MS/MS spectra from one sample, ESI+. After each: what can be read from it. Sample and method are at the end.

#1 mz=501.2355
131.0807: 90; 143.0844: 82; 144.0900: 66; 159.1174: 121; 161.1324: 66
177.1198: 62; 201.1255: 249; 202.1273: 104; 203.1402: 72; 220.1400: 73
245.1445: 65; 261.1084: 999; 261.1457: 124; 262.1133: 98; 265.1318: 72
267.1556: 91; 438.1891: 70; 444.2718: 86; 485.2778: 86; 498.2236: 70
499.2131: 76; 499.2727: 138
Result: Best ion formula, uncertain: C24H37O11+. Another ion of the same compound would help confirm this. RT 3.6 min.
Fragment ions: 143.0844 C11H11+ | 159.1174 C12H15+ | 161.1324 C12H17+ | 201.1255 C14H17O+ | 203.1402 C14H19O+ | 261.1084 C15H17O4+ | 261.1457 C16H21O3+ | 267.1556 C15H23O4+

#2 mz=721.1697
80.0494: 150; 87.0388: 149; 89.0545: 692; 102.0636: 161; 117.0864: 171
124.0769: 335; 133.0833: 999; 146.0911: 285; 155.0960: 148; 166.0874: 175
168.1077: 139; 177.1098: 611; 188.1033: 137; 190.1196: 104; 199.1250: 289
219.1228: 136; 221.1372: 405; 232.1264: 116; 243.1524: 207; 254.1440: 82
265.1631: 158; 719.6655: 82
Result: Small ions: 124.0769 C7H10NO+, 80.0494 C5H6N+. RT 3.4 min.

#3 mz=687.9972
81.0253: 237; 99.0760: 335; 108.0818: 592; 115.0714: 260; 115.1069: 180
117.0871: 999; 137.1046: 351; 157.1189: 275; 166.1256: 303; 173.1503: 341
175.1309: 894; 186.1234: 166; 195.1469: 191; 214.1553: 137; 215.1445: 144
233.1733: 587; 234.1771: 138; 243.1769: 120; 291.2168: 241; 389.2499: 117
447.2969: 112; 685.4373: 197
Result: Small ions: 108.0818 C7H10N+. RT 6.7 min.

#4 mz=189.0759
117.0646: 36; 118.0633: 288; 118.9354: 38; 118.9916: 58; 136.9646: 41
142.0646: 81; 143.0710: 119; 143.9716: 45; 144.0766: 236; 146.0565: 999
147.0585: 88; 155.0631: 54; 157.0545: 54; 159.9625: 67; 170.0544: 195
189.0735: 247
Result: Mass differences fit CH2O2 to 143.0710. Tentative formulas, best first: C8H13O5+ (score 0.61, explains 46%). Top candidate: [M+H]+ of C8H12O5. RT 1.4 min.

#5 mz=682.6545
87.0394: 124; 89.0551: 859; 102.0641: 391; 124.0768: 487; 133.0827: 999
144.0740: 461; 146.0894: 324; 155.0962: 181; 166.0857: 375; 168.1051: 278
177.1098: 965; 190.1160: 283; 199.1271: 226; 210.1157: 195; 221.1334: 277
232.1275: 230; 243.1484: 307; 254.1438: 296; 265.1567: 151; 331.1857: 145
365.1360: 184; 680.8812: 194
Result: Small ions: 124.0768 C7H10NO+, 102.0641 C3H8N3O+. RT 3.3 min.

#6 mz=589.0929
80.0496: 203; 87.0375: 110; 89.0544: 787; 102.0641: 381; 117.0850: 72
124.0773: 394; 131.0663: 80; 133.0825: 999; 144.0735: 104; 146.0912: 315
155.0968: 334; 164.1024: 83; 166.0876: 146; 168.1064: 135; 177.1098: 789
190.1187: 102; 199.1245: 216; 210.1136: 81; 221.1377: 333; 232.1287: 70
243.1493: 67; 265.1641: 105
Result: Small ions: 102.0641 C3H8N3O+, 80.0496 C5H6N+. RT 3.3 min.

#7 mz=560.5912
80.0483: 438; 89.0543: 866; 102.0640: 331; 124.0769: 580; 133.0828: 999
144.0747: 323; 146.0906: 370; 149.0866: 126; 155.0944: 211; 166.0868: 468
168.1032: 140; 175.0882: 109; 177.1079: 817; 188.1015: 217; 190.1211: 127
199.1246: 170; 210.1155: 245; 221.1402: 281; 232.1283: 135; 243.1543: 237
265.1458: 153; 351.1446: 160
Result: Small ions: 144.0747 C5H10N3O2+, 102.0640 C3H8N3O+. RT 3.3 min.

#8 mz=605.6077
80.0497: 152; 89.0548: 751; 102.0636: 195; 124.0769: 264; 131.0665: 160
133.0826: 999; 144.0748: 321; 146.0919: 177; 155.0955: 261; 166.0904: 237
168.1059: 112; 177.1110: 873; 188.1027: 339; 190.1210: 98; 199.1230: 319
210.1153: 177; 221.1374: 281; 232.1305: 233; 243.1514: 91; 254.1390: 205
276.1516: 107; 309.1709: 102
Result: Small ions: 144.0748 C5H10N3O2+, 80.0497 C5H6N+. RT 3.3 min.

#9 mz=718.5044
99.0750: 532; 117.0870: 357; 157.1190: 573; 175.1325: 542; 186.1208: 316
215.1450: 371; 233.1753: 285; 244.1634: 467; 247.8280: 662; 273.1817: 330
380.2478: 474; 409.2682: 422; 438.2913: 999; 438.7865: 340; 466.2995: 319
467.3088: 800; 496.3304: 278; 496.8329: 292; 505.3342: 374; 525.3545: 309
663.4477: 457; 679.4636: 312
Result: Not annotated. RT 7.2 min.

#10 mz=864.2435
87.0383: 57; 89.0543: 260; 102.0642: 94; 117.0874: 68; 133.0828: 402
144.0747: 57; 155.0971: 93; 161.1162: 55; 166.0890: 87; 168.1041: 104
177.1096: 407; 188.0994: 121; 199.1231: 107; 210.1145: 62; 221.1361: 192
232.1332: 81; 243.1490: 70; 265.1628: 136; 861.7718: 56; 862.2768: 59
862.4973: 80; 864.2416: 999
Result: Small ions: 144.0747 C5H10N3O2+, 102.0642 C3H8N3O+. RT 3.4 min.

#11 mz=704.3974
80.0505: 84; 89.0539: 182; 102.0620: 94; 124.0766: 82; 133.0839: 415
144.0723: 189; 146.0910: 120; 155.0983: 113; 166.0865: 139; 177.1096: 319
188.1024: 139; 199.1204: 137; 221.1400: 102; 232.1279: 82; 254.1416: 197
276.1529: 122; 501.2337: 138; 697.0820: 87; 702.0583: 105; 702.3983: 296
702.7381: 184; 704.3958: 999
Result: Small ions: 124.0766 C7H10NO+, 80.0505 C5H6N+. RT 3.2 min.

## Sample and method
Source: Homo sapiens
Instrument: maXis
Study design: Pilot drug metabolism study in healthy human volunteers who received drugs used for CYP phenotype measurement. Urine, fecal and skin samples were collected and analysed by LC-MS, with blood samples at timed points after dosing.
Clinical group: healthy
Material: skin
Data set: DrugMetabolism
